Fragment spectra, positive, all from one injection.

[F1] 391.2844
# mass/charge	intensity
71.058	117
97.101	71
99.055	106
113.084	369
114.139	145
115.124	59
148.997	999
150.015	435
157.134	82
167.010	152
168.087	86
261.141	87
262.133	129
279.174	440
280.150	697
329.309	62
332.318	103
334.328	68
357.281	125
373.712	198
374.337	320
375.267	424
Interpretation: Tentative composition C24H39O4+. Some main peaks are unassigned, so the spectrum may be mixed. Elutes at 14.9 min.

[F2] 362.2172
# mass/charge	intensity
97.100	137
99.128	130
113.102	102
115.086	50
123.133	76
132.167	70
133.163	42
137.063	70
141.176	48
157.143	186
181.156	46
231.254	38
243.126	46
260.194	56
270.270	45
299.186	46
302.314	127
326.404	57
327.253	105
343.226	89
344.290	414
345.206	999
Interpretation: Ion formula C17H32NO7+; adduct and structure open. A better scan would help confirm this. Elutes at 14.9 min.

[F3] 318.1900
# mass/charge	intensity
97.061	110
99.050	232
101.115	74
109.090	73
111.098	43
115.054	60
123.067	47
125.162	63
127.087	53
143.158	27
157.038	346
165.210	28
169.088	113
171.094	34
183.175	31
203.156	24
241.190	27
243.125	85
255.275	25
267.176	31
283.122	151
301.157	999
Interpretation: Ion formula C15H28NO6+; adduct and structure open. A better scan would help confirm this. Some main peaks are unassigned, so the spectrum may be mixed. Elutes at 15.1 min.

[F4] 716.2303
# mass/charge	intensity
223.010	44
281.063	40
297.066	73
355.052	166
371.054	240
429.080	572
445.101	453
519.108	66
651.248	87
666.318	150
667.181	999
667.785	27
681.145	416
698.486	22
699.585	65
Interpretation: Reads as siloxane background ion. A better scan would help confirm this. Elutes at 15.2 min.

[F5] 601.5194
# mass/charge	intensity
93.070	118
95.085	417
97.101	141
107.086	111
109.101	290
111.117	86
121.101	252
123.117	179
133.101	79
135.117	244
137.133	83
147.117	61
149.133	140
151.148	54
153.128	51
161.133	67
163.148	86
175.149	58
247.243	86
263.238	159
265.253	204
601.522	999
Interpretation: C39H69O4+; most likely C39H70O5 as [M+H-H2O]+. No structure assigned. Elutes at 15.3 min.
Peak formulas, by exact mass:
- 93.070 C7H9+
- 95.085 C7H11+
- 97.101 C7H13+
- 107.086 C8H11+
- 109.101 C8H13+
- 111.117 C8H15+
- 121.101 C9H13+
- 123.117 C9H15+
- 133.101 C10H13+
- 135.117 C10H15+
- 137.133 C10H17+
- 147.117 C11H15+
- 149.133 C11H17+
- 151.148 C11H19+
- 153.128 C10H17O+
- 161.133 C12H17+
- 163.148 C12H19+
- 175.149 C13H19+
- 247.243 C18H31+
- 263.238 C18H31O+
- 265.253 C18H33O+
- 601.522 C39H69O4+ (precursor)

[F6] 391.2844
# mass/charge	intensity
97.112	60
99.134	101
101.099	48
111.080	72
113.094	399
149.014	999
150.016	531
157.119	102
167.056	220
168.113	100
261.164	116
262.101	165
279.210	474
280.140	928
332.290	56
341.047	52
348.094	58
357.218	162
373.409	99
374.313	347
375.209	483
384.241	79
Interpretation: Tentative composition C24H39O4+. Some main peaks are unassigned, so the spectrum may be mixed. Elutes at 15.4 min.

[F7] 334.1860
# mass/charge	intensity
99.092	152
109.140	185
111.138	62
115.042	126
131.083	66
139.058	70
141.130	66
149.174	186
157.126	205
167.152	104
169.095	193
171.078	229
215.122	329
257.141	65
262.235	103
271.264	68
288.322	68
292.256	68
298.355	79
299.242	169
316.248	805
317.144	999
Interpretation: Tentative composition C15H28NO7+. A better scan would help confirm this. Elutes at 15.4 min.

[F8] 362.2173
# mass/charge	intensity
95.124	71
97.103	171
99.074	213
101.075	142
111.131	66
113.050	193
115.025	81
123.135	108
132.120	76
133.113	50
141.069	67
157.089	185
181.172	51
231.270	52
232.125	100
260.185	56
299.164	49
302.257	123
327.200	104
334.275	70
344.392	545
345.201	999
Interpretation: Ion formula C17H32NO7+; adduct and structure open. A better scan would help confirm this. Elutes at 15.4 min.

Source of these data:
Source: Homo sapiens
MS platform: LTQ Velos ETD
Study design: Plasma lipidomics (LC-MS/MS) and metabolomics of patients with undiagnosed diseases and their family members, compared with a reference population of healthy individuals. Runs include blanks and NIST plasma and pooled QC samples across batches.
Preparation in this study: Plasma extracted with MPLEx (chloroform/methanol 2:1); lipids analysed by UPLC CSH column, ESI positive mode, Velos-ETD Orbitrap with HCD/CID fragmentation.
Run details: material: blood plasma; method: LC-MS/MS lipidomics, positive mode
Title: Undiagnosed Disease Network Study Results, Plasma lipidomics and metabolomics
